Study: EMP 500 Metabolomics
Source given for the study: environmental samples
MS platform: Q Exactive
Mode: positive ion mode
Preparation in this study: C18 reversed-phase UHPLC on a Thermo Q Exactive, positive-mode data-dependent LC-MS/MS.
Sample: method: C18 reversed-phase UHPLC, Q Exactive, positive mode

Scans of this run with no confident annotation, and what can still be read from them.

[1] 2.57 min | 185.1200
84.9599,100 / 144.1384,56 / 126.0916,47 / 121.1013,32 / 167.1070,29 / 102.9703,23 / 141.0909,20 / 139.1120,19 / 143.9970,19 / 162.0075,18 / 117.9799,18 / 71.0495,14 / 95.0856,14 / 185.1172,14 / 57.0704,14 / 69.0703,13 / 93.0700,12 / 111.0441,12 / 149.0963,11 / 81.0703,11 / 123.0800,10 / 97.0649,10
No confident match or formula.

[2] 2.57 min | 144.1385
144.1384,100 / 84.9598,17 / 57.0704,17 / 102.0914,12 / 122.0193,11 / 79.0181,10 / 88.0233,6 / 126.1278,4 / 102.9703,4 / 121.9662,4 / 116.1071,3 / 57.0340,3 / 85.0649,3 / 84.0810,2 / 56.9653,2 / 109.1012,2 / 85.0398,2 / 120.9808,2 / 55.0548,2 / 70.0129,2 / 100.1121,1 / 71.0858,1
Ion formula C8H18NO+; adduct and structure open.

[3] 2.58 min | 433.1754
235.1094,100 / 167.0470,90 <C10H8NaO+> / 181.0627,69 <C11H10NaO+> / 347.1028,61 / 112.9999,56 / 69.0704,23 <C5H9+> / 98.9842,21 / 433.1745,19 <C23H26N2NaO5+ precursor> / 89.0598,4 / 187.7917,4 / 261.0271,4 / 99.0442,3
Likely formula C23H26N2O5 ([M+Na]+, ion C23H26N2NaO5+). Another ion of the same compound would help confirm this.

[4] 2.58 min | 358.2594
102.0914,100 <C5H12NO+> / 358.2593,40 <C19H36NO5+ precursor> / 123.1169,17 <C9H15+> / 155.0318,7 / 81.0701,6 <C6H9+> / 98.9844,6 / 331.1427,6 / 62.0605,5 <C2H8NO+> / 286.1319,5 / 268.1225,3 / 128.1070,2 / 101.0232,2 / 95.0861,2
Ion formula probably C19H36NO5+.
Chance of each structure for C19H35NO5 [M+H]+: CCCCOC(=O)CCC(=O)OC1CC(C)(C)N(CCO)C(C)(C)C1 (in silico), p=0.12; none of these, p=0.88

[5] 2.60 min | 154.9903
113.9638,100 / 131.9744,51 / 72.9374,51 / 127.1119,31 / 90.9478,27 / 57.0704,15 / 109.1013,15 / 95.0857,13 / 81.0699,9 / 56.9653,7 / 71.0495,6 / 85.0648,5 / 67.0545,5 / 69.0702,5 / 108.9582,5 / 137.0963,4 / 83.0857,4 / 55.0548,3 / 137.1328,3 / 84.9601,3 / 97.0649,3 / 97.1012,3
Probably not a sample metabolite as such: iron adduct ion, FeC4H7N2O+. This scan alone may not settle the call.

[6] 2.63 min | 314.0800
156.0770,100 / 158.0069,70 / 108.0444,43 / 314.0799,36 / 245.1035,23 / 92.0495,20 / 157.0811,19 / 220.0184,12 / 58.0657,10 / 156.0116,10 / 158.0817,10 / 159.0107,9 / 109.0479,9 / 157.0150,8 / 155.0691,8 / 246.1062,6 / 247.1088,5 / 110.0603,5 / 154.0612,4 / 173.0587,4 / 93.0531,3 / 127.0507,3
By mass alone: 92.0495 C6H6N+, 58.0657 C3H8N+. Ranked ion formulas (unconfirmed): C12H16N3O5S+, score 0.29.

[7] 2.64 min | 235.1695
235.1693,100 <C15H23O2+ precursor> / 189.0435,56 / 175.1483,46 <C13H19+ (C2H4O2 lost)> / 121.1013,41 <C9H13+> / 119.0857,39 <C9H11+> / 175.1121,36 <C12H15O+ (C3H8O lost)> / 179.1061,32 <C11H15O2+ (C4H8 lost)> / 133.1015,31 <C10H13+> / 107.0855,28 <C8H11+> / 217.1593,25 <C15H21O+ (H2O lost)> / 171.0331,24 / 81.0702,23 <C6H9+> / 105.0699,20 <C8H9+> / 157.1013,18 <C12H13+ (C3H10O2 lost)> / 57.0705,18 <C4H9+> / 93.0701,17 <C7H9+> / 109.1011,16 <C8H13+> / 95.0856,15 <C7H11+> / 161.0962,15 <C11H13O+ (C4H10O lost)> / 207.0546,13 / 147.1169,9 <C11H15+ (C4H8O2 lost)> / 69.0703,9 <C5H9+>
Ion formula C15H23O2+; adduct and structure open.

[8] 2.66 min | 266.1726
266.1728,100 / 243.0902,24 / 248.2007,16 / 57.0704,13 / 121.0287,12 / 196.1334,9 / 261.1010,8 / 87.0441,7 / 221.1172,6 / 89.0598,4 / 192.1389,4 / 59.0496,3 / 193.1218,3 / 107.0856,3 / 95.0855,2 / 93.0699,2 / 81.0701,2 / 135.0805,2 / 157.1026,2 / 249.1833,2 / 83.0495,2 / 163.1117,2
Ion formula C13H25NNaO3+; adduct and structure open. Another ion of the same compound would help confirm this.

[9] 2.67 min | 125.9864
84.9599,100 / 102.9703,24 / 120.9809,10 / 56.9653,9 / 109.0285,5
Probably not a sample metabolite as such: calcium adduct ion, CaC3H4NO2+.

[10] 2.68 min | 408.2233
89.0599,100 <C4H9O2+> / 133.0862,49 <C6H13O3+> / 59.0496,39 <C3H7O+> / 101.0599,18 <C5H9O2+> / 97.0649,17 <C6H9O+> / 103.0755,17 <C5H11O2+> / 73.0287,10 <C3H5O2+> / 87.0444,9 <C4H7O2+> / 57.0704,7 <C4H9+> / 177.1124,7 <C8H17O4+> / 111.0805,6 <C7H11O+> / 213.1124,6 <C11H17O4+> / 99.0444,6 <C5H7O2+> / 80.0547,6 / 73.0652,6 <C4H9O+> / 69.0704,5 <C5H9+> / 85.0287,5 <C4H5O2+> / 113.0596,5 <C6H9O2+> / 129.0907,5 <C7H13O2+> / 83.0854,4 <C6H11+> / 87.0624,4 / 131.0703,4 <C6H11O3+>
Ion formula probably C18H34NO9+.

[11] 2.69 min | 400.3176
128.1071,100 <C7H14NO+> / 156.1022,89 <C8H14NO2+> / 100.1122,75 <C6H14N+> / 273.2172,16 <C14H29N2O3+> / 72.0447,10 <C3H6NO+> / 146.1176,4 / 129.1105,3 / 157.1058,3 / 255.2070,3 / 101.1154,2
Likely formula C21H41N3O4 ([M+H]+, ion C21H42N3O4+). Likely class: Carboxylic acids and derivatives.

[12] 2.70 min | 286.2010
243.1592,100 <C13H23O4+ (C2H5N lost)> / 242.1753,54 <C13H24NO3+ (C2H4O lost)> / 161.1326,24 <C12H17+> / 179.1432,17 <C12H19O+> / 240.9102,10 / 225.1497,9 <C13H21O3+ (C2H7NO lost)> / 207.1383,8 <C13H19O2+ (C2H9NO2 lost)> / 81.0700,8 <C6H9+> / 189.1275,8 <C13H17O+ (C2H11NO3 lost)> / 123.1168,7 <C9H15+> / 222.9003,7 / 95.0856,7 <C7H11+> / 133.1013,7 <C10H13+> / 123.0807,6 <C8H11O+> / 119.0856,5 <C9H11+> / 107.0855,5 <C8H11+> / 171.1172,5 <C13H15+> / 57.0704,4 <C4H9+> / 67.0548,4 <C5H7+> / 93.0700,4 / 105.0700,4 / 251.1648,4
Ion formula probably C15H28NO4+.

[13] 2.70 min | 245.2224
200.1645,100 <C11H22NO2+ (C2H7N lost)> / 183.1383,34 / 147.1170,32 / 165.1274,32 / 81.0700,31 <C6H9+> / 201.1490,30 / 85.0649,26 <C5H9O+> / 95.0855,23 <C7H11+> / 62.0606,22 <C2H8NO+> / 188.1286,19 / 240.9099,18 / 127.0754,16 <C7H11O2+> / 84.9597,14 / 199.1146,12 / 67.0547,12 <C5H7+> / 57.0704,12 <C4H9+> / 107.0852,9 <C8H11+> / 123.1170,6 <C9H15+> / 71.0495,6 <C4H7O+> / 172.0245,6 / 121.1012,5 <C9H13+> / 83.0860,5 <C6H11+>
Ion formula probably C13H29N2O2+. Another ion of the same compound would help confirm this.

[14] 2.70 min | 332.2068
118.0864,100 <C5H12NO2+> / 124.1123,94 <C8H14N+> / 332.2069,54 <C16H30NO6+ precursor> / 56.0500,25 <C3H6N+> / 256.1543,25 <C13H22NO4+ (C3H8O2 lost)> / 123.1169,14 <C9H15+> / 81.0701,4 <C6H9+> / 144.1023,4 / 125.1157,4 / 115.0396,3 / 200.1653,3 / 119.0900,3 / 257.1571,2
Likely formula C16H29NO6 ([M+H]+, ion C16H30NO6+).

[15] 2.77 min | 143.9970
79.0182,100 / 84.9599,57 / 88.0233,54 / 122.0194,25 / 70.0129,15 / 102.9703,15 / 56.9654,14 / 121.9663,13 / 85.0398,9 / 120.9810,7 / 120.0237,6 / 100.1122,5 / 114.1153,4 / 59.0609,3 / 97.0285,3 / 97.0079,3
By mass alone: 79.0182 C5H3O+.

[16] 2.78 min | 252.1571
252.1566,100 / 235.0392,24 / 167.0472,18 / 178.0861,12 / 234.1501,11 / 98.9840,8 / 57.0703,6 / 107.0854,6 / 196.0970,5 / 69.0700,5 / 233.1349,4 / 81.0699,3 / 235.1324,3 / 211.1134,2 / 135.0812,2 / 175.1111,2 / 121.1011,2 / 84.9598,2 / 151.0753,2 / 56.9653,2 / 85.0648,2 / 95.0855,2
Ion formula C12H23NNaO3+; adduct and structure open. Another ion of the same compound would help confirm this.

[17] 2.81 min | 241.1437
224.1647,100 / 57.0703,41 <C4H9+> / 139.0753,36 <C8H11O2+> / 205.1225,36 <C13H17O2+ (2 H2O lost)> / 206.1545,35 / 95.0856,26 <C7H11+> / 121.1015,23 <C9H13+> / 81.0701,23 <C6H9+> / 157.0862,23 <C8H13O3+ (C5H8O lost)> / 223.1322,21 <C13H19O3+ (H2O lost)> / 107.0857,20 <C8H11+> / 187.1117,18 <C13H15O+ (3 H2O lost)> / 123.1169,18 <C9H15+> / 135.1169,15 <C10H15+> / 123.0808,15 <C8H11O+> / 93.0699,14 <C7H9+> / 223.1705,14 / 109.1012,14 <C8H13+> / 97.0651,14 <C6H9O+> / 69.0702,14 <C5H9+> / 111.0805,13 <C7H11O+> / 121.0650,13 <C8H9O+>
Likely formula C13H20O4 ([M+H]+, ion C13H21O4+).

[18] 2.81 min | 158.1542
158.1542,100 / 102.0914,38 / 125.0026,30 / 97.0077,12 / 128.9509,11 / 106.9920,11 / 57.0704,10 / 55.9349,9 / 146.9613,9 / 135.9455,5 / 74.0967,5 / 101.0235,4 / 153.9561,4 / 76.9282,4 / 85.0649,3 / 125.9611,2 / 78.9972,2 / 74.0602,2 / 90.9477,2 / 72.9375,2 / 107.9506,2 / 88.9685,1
Likely formula C9H19NO ([M+H]+, ion C9H20NO+).

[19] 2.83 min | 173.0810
73.0651,100 <C4H9O+> / 150.0144,28 / 149.9406,21 / 122.0193,14 / 131.9300,9 / 90.9034,6 / 132.0036,6 / 173.0789,6 / 100.0758,3 / 99.0032,3 / 148.9771,3 / 57.0704,2 / 95.0855,2
Ion formula probably C8H13O4+. Another ion of the same compound would help confirm this.

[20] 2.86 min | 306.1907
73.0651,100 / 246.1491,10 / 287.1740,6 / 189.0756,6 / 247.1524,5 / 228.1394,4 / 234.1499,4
Ranked ion formulas (unconfirmed): C14H28NO6+, score 0.53. Assuming C14H28NO6+: fragments: 189.0756 C8H13O5+, 73.0651 C4H9O+.

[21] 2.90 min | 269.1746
219.1385,100 <C14H19O2+ (CH6O2 lost)> / 269.1746,60 <C15H25O4+ precursor> / 177.0914,44 / 57.0704,22 <C4H9+> / 95.0857,20 <C7H11+> / 73.0652,16 <C4H9O+> / 121.1014,15 <C9H13+> / 238.1441,15 / 81.0703,14 <C6H9+> / 109.1015,13 <C8H13+> / 93.0699,11 <C7H9+> / 164.0833,10 <C10H12O2+•> / 159.1172,10 <C12H15+> / 163.0760,10 / 79.0546,10 <C6H7+> / 207.1375,10 <C13H19O2+ (C2H6O2 lost)> / 135.0810,10 <C9H11O+> / 251.1640,9 <C15H23O3+ (H2O lost)> / 69.0703,9 <C5H9+> / 220.1406,9 / 107.0856,6 <C8H11+> / 97.0649,6 <C6H9O+>
Likely formula C15H24O4 ([M+H]+, ion C15H25O4+).

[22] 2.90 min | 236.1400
142.1229,100 <C8H16NO+ (C3H7ClO lost)> / 236.1423,82 <C11H23ClNO2+ precursor> / 136.0526,77 <C5H11ClNO+> / 123.1171,10 <C9H15+> / 96.0211,8 <C2H7ClNO+> / 57.0704,7 <C4H9+> / 180.0794,6 <C7H15ClNO2+ (C4H8 lost)> / 189.0435,5 / 81.0704,5 <C6H9+> / 95.0494,4 <C6H7O+> / 109.1017,3 / 107.0857,3 / 219.1395,3 / 121.1013,3 / 59.0497,3
Ion formula probably C11H23ClNO2+. This scan alone may not settle the call.
Chance of each structure for C11H22ClNO2 [M+H]+: CC1(C)CC(O)CC(C)(C)N1OCCCl (in silico), p=0.10; none of these, p=0.90
